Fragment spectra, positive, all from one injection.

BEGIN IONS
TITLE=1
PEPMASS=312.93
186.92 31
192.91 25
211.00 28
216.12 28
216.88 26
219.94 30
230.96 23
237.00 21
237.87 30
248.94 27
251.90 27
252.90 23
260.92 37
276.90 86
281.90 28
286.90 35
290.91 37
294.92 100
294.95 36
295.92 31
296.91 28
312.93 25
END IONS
Likely inorganic or metal-containing ion. It comes off at 1.7 min.

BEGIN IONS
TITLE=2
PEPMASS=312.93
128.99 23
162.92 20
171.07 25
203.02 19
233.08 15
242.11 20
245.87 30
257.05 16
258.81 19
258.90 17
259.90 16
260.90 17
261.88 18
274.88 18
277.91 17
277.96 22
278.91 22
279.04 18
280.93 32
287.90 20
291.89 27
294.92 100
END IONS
Likely inorganic or metal-containing ion. It comes off at 2.4 min.

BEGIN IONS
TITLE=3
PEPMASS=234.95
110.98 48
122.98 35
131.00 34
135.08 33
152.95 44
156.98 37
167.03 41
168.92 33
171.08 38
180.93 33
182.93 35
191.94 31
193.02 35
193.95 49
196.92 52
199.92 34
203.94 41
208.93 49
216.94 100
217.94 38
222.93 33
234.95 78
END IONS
Likely inorganic or metal-containing ion. It comes off at 2.7 min.

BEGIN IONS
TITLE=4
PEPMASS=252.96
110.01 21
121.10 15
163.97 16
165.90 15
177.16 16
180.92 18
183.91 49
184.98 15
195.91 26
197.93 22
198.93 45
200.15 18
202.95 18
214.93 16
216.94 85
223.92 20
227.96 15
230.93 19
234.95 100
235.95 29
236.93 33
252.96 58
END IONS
Likely inorganic or metal-containing ion. It comes off at 1.8 min.

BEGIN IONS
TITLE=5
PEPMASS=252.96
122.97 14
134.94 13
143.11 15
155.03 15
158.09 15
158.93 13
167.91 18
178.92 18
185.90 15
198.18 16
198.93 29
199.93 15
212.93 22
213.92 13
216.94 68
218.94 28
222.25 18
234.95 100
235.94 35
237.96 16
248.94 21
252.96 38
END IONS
Likely inorganic or metal-containing ion. It comes off at 1.7 min.

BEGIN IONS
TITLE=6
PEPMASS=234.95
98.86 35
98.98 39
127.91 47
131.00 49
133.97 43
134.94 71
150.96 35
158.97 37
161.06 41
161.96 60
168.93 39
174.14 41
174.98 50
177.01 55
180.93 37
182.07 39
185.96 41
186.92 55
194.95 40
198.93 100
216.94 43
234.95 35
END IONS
Likely inorganic or metal-containing ion. It comes off at 2.7 min.

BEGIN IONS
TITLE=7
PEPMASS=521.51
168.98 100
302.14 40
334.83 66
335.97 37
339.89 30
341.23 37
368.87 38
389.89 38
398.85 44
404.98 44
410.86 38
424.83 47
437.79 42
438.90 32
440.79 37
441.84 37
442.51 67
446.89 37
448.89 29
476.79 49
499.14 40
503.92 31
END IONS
Likely inorganic or metal-containing ion. It comes off at 1.9 min.

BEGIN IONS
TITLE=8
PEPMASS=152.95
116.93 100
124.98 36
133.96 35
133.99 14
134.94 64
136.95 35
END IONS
Likely inorganic or metal-containing ion. It comes off at 2.1 min.

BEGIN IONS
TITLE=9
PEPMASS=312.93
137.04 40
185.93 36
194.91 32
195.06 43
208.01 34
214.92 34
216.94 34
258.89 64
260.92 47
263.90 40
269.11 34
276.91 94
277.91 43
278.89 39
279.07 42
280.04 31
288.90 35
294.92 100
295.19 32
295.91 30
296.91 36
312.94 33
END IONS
Likely inorganic or metal-containing ion. It comes off at 2.6 min.

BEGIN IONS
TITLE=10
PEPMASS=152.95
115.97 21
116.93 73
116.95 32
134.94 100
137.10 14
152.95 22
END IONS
Likely inorganic or metal-containing ion. It comes off at 1.9 min.

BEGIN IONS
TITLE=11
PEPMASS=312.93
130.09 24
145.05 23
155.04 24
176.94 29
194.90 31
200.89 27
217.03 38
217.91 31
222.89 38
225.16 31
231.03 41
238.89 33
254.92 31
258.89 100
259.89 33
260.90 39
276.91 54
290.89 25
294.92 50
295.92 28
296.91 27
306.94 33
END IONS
Likely inorganic or metal-containing ion. It comes off at 3.1 min.

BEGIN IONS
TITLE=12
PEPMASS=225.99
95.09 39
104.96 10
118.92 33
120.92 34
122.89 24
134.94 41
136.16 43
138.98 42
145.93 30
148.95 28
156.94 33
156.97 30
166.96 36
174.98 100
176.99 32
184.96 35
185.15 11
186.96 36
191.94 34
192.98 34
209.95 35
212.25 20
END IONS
Likely inorganic or metal-containing ion. It comes off at 2.4 min.

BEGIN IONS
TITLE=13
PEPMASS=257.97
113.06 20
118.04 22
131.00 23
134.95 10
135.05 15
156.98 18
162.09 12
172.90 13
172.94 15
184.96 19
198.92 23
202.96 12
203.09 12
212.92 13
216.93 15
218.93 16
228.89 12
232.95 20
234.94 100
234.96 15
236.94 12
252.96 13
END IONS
Likely inorganic or metal-containing ion. It comes off at 2.8 min.

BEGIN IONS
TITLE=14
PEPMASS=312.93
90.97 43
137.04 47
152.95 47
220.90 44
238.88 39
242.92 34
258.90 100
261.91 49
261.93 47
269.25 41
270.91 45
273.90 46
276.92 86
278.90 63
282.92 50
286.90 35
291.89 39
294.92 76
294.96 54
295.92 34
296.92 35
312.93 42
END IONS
Likely inorganic or metal-containing ion. It comes off at 2.3 min.

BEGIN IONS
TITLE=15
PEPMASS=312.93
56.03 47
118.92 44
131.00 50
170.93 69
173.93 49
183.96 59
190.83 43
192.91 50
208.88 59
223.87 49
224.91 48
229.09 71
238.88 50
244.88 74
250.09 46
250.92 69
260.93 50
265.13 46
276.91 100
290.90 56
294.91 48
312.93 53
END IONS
Likely inorganic or metal-containing ion. It comes off at 2.4 min.

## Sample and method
Species named by the depositors: Bryozoan and Tunicates
Mass spectrometer: maXis
Study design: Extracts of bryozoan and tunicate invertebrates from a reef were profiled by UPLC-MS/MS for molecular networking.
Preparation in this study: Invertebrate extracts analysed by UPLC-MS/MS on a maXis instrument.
Sample: method: UPLC-MS/MS, maXis; material: invertebrate extract (bryozoan or tunicate)
Data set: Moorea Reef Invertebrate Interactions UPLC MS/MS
